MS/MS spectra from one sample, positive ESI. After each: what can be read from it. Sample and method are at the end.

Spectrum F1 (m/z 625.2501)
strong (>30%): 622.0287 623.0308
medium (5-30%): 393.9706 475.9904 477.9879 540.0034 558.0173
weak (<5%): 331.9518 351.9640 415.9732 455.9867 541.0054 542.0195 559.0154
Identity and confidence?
Ion formula probably C36H37N2O8+. A better scan would help confirm this. Much of the strong signal is not assigned to this ion. Eluted at 407 s.

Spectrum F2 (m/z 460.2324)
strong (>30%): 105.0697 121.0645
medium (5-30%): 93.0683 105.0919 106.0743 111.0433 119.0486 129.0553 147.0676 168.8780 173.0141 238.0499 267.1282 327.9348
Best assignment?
Ion formula probably C25H34NO7+. Estimated probability 0.53. Eluted at 438 s.
Assigned peaks: 105.0697 C8H9+; 105.0919 C5H13O2+; 111.0433 C6H7O2+; 119.0486 C8H7O+; 121.0645 C8H9O+; 129.0553 C6H9O3+; 147.0676 C9H9NO+•; 238.0499 C14H8NO3+

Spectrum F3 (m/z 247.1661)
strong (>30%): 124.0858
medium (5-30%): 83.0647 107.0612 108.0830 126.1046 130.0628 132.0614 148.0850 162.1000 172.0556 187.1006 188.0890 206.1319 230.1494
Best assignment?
Ion formula probably C11H23N2O4+. Much of the strong signal is not assigned to this ion. Eluted at 670 s.

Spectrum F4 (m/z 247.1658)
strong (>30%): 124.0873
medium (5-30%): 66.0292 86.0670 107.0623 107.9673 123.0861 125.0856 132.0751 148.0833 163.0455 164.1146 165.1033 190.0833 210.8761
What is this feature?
Ion formula probably C12H19N6+. A better scan would help confirm this. Estimated probability 0.87. Eluted at 766 s.
Assigned peaks: 124.0873 C6H10N3+

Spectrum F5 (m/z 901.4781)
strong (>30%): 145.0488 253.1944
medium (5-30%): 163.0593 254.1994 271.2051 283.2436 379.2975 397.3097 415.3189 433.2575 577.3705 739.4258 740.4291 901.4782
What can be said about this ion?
[M+H-H2O]+ of C45H74O19; a weak lead is CC(CCC1(O)OC2CC3C4CC=C5CC(OC6OC(CO)C(OC7OC(CO)C(O)C(O)C7O)C(O)C6O)CCC5(C)C4CCC3(C)C2C1C)COC1OC(CO)C(O)C(O)C1O or something close to it. Estimated probability 0.52. Eluted at 335 s.
Assigned peaks: 145.0488 C6H9O4+; 163.0593 C6H11O5+; 253.1944 C19H25+; 271.2051 C19H27O+; 283.2436 C21H31+; 379.2975 C27H39O+; 397.3097 C27H41O2+; 415.3189 C27H43O3+; 433.2575 C25H37O6+; 577.3705 C33H53O8+; 739.4258 C39H63O13+; 901.4782 precursor
Candidates for C45H74O19 [M+H-H2O]+, with the chance of each: 0.04 CC(CCC1(O)OC2CC3C4CC=C5CC(OC6OC(CO)C(O)C(O)C6OC6OC(CO)C(O)C(O)C6O)CCC5(C)C4CCC3(C)C2C1C)COC1OC(CO)C(O)C(O)C1O; 0.04 Melongoside O, CC(CCC1(O)OC2CC3C4CC=C5CC(OC6OC(CO)C(O)C(OC7OC(CO)C(O)C(O)C7O)C6O)CCC5(C)C4CCC3(C)C2C1C)COC1OC(CO)C(O)C(O)C1O; 0.04 CC(CCC1(O)OC2CC3C4CC=C5CC(OC6OC(CO)C(OC7OC(CO)C(O)C(O)C7O)C(O)C6O)CCC5(C)C4CCC3(C)C2C1C)COC1OC(CO)C(O)C(O)C1O; 0.88 other

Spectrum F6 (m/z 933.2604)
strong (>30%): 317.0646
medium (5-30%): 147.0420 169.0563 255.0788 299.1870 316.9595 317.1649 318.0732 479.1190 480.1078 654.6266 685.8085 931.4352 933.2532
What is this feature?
[M]+ of C43H49O23; probably Petunidin-3-coumaroyl rutinoside-5-glucoside, COc1cc(-c2[o+]c3cc(O)cc(OC4OC(CO)C(O)C(O)C4O)c3cc2OC2OC(COC3OC(C)C(OC(=O)C=Cc4ccc(O)cc4)C(O)C3O)C(O)C(O)C2O)cc(O)c1O or a near isomer. Estimated probability 0.80. Eluted at 363 s.
Assigned peaks: 255.0788 C19H11O+; 299.1870 C16H27O5+; 317.0646 C16H13O7+; 318.0732 C16H14O7+•; 479.1190 C22H23O12+
Candidates for C43H49O23 [M]+, with the chance of each: 0.31 Petunidin-3-coumaroyl rutinoside-5-glucoside, COc1cc(-c2[o+]c3cc(O)cc(OC4OC(CO)C(O)C(O)C4O)c3cc2OC2OC(COC3OC(C)C(OC(=O)C=Cc4ccc(O)cc4)C(O)C3O)C(O)C(O)C2O)cc(O)c1O; 0.07 COc1cc(-c2[o+]c3cc(O)cc(OC4OC(O)C(O)C(O)C4CO)c3cc2OC2OC(COC3OC(C)C(OC(=O)C=Cc4ccc(O)cc4)C(O)C3O)C(O)C(O)C2O)cc(O)c1O; 0.62 other

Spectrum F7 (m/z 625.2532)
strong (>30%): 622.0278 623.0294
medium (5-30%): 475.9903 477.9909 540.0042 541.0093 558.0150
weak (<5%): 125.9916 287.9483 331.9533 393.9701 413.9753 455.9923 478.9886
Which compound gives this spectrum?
Ion formula probably C36H37N2O8+. Much of the strong signal is not assigned to this ion. Eluted at 366 s.

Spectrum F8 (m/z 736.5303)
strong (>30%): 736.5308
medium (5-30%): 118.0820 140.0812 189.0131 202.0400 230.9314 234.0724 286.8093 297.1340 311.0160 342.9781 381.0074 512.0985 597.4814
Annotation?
Ion formula probably C40H75NNaO9+. Another ion of the same compound would help confirm this. Eluted at 749 s.

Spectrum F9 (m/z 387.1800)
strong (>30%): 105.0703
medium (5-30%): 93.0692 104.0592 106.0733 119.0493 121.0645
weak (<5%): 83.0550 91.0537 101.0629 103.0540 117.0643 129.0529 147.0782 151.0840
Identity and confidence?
C22H27O6+; most likely C22H26O6 as [M+H]+. No structure assigned. A better scan would help confirm this. Estimated probability 0.81. Eluted at 437 s.
Assigned peaks: 93.0692 C7H9+; 103.0540 C8H7+; 105.0703 C8H9+; 119.0493 C8H7O+; 121.0645 C8H9O+
Candidates for C22H26O6 [M+H]+, with the chance of each: 0.31 Cc1ccc(C2OC3COC(c4ccc(C)cc4)OC3C(C(O)CO)O2)cc1; 0.08 Cc1cccc(C2OC3COC(c4cccc(C)c4)OC3C(C(O)CO)O2)c1; 0.04 Cc1ccc(C2OC3COC(c4ccccc4C)OC3C(C(O)CO)O2)cc1; 0.57 other

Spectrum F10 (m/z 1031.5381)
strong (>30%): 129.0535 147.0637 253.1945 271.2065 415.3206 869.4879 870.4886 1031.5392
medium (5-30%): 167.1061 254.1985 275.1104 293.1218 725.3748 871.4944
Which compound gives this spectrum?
The ion is C51H83O21+. A better scan would help confirm this. Estimated probability 0.95. Eluted at 348 s.
Assigned peaks: 129.0535 C6H9O3+; 167.1061 C10H15O2+; 253.1945 C19H25+; 271.2065 C19H27O+; 275.1104 C12H19O7+; 293.1218 C12H21O8+; 415.3206 C27H43O3+; 869.4879 C45H73O16+; 1031.5392 precursor

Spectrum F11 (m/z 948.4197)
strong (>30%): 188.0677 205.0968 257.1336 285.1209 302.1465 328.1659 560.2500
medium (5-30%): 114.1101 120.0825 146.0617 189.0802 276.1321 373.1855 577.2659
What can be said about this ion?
Ion formula probably C49H58N9O11+. A better scan would help confirm this. Estimated probability 0.71. Eluted at 369 s.
Assigned peaks: 205.0968 C11H13N2O2+; 328.1659 C18H22N3O3+

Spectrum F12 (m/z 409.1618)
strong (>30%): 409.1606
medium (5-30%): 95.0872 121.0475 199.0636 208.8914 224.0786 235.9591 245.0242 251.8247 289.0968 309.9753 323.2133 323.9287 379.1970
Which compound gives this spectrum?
The ion is C22H26NaO6+. Another ion of the same compound would help confirm this. Eluted at 436 s.

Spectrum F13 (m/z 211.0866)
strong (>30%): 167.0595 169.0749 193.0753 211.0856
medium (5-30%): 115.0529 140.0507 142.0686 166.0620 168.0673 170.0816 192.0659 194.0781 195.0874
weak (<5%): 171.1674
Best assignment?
C13H11N2O+; most likely C13H10N2O as [M+H]+. No structure assigned. A better scan would help confirm this. Estimated probability 0.81. Eluted at 401 s.
Assigned peaks: 167.0595 C11H7N2+ (loss of C2H4O); 168.0673 C11H8N2+•; 169.0749 C11H9N2+ (loss of C2H2O); 193.0753 C13H9N2+ (loss of H2O); 211.0856 precursor
Candidates for C13H10N2O [M+H]+, with the chance of each: 0.39 1-acetyl beta carboline, CC(=O)c1nccc2c1[nH]c1ccccc12; 0.61 other

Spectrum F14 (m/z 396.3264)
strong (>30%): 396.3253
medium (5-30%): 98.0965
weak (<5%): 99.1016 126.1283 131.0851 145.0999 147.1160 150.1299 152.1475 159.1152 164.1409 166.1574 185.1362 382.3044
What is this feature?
Ion formula probably C27H42NO+. Estimated probability 0.84. Eluted at 340 s.
Assigned peaks: 98.0965 C6H12N+; 126.1283 C8H16N+; 131.0851 C10H11+; 145.0999 C11H13+; 147.1160 C11H15+; 396.3253 precursor
Candidates for C27H41NO [M+H]+, with the chance of each: 0.12 CC1CCC2C(C)C3=C(CC4C5CCC6CC(=O)CCC6(C)C5CCC34C)N2C1; 0.10 CC1CCC(C(C)C2CCC3C4CCC5=CC(=O)CCC5(C)C4CCC23C)=NC1; 0.08 CC1CCC(C(C)C2(C)CCC3C2=CCC2C3CC=C3C=C(O)CCC32C)NC1; 0.70 other

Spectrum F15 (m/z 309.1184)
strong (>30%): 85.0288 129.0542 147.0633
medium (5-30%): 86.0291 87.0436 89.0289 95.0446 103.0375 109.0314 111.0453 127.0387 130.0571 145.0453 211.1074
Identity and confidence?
The ion is C12H21O9+. A better scan would help confirm this. Estimated probability 0.95. Eluted at 341 s.
Assigned peaks: 85.0288 C4H5O2+; 87.0436 C4H7O2+; 127.0387 C6H7O3+; 129.0542 C6H9O3+
Candidates for C12H22O10 [M+H-H2O]+, with the chance of each: 0.17 Neohesperidose, CC1OC(OC2C(O)OC(CO)C(O)C2O)C(O)C(O)C1O; 0.83 other

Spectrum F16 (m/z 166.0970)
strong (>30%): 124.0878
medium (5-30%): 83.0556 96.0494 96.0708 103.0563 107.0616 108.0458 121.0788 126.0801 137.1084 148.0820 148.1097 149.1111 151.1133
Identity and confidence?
Ion formula probably C8H12N3O+. A better scan would help confirm this. Eluted at 824 s.

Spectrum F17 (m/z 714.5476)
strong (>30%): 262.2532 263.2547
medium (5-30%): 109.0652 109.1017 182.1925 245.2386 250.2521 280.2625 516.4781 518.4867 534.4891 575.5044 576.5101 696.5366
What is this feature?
Probably HexCer 34:2;O3, C40H75NO9, as [M+H]+. Estimated probability 0.75. Eluted at 746 s.
Assigned peaks: 109.0652 C7H9O+; 109.1017 C8H13+; 250.2521 C17H32N+; 262.2532 C18H32N+; 280.2625 C18H34NO+; 516.4781 C34H62NO2+; 518.4867 C38H62+•; 534.4891 C34H64NO3+; 575.5044 C37H67O4+; 696.5366 C40H74NO8+ (loss of H2O)

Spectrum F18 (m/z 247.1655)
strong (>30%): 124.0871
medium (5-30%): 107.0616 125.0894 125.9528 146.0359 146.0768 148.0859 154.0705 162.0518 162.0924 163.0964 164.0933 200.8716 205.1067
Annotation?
Ion formula probably C12H19N6+. Estimated probability 0.79. Eluted at 733 s.
Assigned peaks: 124.0871 C6H10N3+; 148.0859 C8H10N3+ (loss of C4H9N3); 164.0933 C7H10N5+ (loss of C5H9N)

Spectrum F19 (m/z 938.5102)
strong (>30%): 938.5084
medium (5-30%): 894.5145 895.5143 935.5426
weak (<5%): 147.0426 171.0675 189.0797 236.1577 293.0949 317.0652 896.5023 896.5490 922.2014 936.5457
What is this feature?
Mass differences fit C2H2O to 896.5023. No formula scored well. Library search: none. Eluted at 354 s.

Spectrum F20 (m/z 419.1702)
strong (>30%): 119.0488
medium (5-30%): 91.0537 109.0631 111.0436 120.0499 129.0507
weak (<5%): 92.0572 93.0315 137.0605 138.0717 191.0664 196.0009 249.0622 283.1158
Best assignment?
C22H27O8+; most likely C22H26O8 as [M+H]+. No structure assigned. Estimated probability 0.74. Eluted at 391 s.
Assigned peaks: 91.0537 C7H7+; 111.0436 C6H7O2+; 119.0488 C8H7O+; 283.1158 C14H19O6+

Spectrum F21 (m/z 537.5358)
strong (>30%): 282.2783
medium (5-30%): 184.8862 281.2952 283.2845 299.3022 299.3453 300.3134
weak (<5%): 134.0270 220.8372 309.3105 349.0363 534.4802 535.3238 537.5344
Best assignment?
C34H69N2O2+; most likely C34H68N2O2 as [M+H]+. No structure assigned. A better scan would help confirm this. Estimated probability 0.74. Eluted at 750 s.
Assigned peaks: 281.2952 C18H37N2+; 282.2783 C18H36NO+; 537.5344 precursor
Candidates for C34H68N2O2 [M+H]+, with the chance of each: 0.21 N-[2-(hexadecanoylamino)ethyl]hexadecanamide, CCCCCCCCCCCCCCCC(=O)NCCNC(=O)CCCCCCCCCCCCCCC; 0.03 2-hexyl-N-[2-(2-hexyldecanoylamino)ethyl]decanamide, CCCCCCCCC(CCCCCC)C(=O)NCCNC(=O)C(CCCCCC)CCCCCCCC; 0.76 other

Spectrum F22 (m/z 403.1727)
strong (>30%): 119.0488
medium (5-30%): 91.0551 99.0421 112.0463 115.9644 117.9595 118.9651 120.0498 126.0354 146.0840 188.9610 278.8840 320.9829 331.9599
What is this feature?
The ion is C22H27O7+. A better scan would help confirm this. Much of the strong signal is not assigned to this ion. Eluted at 429 s.

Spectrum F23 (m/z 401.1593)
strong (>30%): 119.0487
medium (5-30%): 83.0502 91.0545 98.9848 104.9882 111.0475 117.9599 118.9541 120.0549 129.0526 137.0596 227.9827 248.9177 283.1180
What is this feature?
C22H25O7+; most likely C22H24O7 as [M+H]+. No structure assigned. Estimated probability 0.80. Eluted at 417 s.
Assigned peaks: 83.0502 C5H7O+; 91.0545 C7H7+; 119.0487 C8H7O+; 137.0596 C8H9O2+; 283.1180 C14H19O6+
Candidates for C22H24O7 [M+H]+, with the chance of each: 0.37 Cc1ccc(C(=O)OCC2OC(O)C(C)(O)C2OC(=O)c2ccc(C)cc2)cc1; 0.06 Cc1ccccc1C(=O)OCC1OC(O)C(C)(O)C1OC(=O)c1ccccc1C; 0.04 Cc1ccccc1C(=O)OCC1OC(COC(=O)c2ccccc2C)C(O)C1O; 0.53 other

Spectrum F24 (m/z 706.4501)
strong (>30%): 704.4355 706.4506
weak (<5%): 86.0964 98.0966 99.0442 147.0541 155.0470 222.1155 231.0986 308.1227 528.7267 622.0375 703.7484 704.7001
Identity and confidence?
Ion formula probably C39H64NO10+. A better scan would help confirm this. Eluted at 348 s.

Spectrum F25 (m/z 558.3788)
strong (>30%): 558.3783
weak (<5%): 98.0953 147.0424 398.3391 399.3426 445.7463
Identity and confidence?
Ion formula probably C33H52NO6+. Estimated probability 0.82. Eluted at 341 s.
Assigned peaks: 98.0953 C6H12N+; 558.3783 precursor

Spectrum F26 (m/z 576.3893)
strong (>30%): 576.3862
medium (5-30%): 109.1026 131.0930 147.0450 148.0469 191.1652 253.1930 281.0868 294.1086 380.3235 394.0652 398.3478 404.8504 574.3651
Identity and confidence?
The ion is C33H54NO7+. A better scan would help confirm this. Eluted at 338 s.

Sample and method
Source: Solanum tuberosum
MS platform: maXis Impact
Preparation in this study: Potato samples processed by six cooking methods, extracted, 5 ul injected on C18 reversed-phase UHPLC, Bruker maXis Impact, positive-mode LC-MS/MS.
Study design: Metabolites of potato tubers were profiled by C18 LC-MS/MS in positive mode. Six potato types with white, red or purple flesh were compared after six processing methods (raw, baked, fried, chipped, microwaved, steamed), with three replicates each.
Flesh color: Purple
Material: potato tuber
Method: C18 reversed-phase, positive polarity, maXis Impact
Treatment: Chips
Strain: Purple Majesty
Data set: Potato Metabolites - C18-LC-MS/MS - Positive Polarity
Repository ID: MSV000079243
